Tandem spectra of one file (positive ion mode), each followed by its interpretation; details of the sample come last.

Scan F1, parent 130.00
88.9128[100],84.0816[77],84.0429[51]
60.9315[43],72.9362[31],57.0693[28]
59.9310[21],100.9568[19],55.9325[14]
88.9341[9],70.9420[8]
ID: Likely inorganic or metal-containing ion. A better scan would help confirm this. Confidence 0.78. It comes off at 4.7 min.

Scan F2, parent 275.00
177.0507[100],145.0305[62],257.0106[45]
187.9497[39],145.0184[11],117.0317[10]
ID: Likely inorganic or metal-containing ion. A better scan would help confirm this. Confidence 0.78. It comes off at 4.7 min.

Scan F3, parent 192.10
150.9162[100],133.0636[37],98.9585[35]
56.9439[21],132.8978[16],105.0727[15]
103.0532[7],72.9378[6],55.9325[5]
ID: Likely inorganic or metal-containing ion. A better scan would help confirm this. Confidence 0.78. The spectrum may be mixed. It comes off at 4.7 min.

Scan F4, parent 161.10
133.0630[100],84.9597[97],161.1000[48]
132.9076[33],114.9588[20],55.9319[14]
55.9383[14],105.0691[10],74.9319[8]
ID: Likely inorganic or metal-containing ion. A better scan would help confirm this. Confidence 0.78. It comes off at 4.7 min.

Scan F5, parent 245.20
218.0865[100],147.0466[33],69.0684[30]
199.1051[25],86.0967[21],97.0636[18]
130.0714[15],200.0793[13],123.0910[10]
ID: Likely inorganic or metal-containing ion. A better scan would help confirm this. Confidence 0.78. It comes off at 4.7 min.

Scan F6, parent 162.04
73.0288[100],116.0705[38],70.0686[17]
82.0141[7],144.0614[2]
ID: Fragments with one fitting formula: 73.0288 C3H5O2+. It comes off at 4.7 min.

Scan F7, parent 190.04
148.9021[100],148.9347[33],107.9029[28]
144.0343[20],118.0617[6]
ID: Likely inorganic or metal-containing ion. A better scan would help confirm this. Confidence 0.78. It comes off at 4.7 min.

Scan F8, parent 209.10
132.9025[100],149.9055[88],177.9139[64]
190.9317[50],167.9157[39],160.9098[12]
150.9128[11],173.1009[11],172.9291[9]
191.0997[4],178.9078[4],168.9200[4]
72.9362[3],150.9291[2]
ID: Likely inorganic or metal-containing ion. Confidence 0.80. It comes off at 4.7 min.

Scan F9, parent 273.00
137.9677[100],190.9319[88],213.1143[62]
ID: Likely inorganic or metal-containing ion. A better scan would help confirm this. Confidence 0.78. It comes off at 4.7 min.

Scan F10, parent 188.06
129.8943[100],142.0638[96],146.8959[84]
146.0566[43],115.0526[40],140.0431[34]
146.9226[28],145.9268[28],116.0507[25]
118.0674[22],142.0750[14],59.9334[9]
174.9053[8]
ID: Likely inorganic or metal-containing ion. A better scan would help confirm this. Confidence 0.78. It comes off at 4.7 min.

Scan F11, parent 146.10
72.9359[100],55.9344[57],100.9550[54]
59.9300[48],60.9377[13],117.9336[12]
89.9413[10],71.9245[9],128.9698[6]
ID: Likely inorganic or metal-containing ion. Confidence 0.80. It comes off at 4.7 min.

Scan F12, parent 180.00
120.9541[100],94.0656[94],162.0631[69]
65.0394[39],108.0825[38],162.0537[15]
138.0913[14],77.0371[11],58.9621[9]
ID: Likely inorganic or metal-containing ion. A better scan would help confirm this. Confidence 0.78. It comes off at 4.7 min.

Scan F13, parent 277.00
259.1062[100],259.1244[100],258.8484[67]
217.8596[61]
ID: Likely inorganic or metal-containing ion. A better scan would help confirm this. Confidence 0.78. It comes off at 4.7 min.

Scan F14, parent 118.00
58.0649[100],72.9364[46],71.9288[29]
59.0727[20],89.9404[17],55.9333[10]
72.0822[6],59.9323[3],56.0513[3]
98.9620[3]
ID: Likely inorganic or metal-containing ion. Confidence 0.80. It comes off at 4.7 min.

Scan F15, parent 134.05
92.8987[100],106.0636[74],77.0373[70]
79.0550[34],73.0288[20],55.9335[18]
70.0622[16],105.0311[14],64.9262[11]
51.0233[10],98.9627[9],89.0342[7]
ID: Likely inorganic or metal-containing ion. A better scan would help confirm this. Confidence 0.78. It comes off at 4.7 min.

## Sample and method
Source: Mus musculus
Mass spectrometer: ABI Sciex 5600 TripleTOF
Genotype: Ahr heterozygous (Ahr+/-)
Treatment: none (chow diet)
Material: serum
Run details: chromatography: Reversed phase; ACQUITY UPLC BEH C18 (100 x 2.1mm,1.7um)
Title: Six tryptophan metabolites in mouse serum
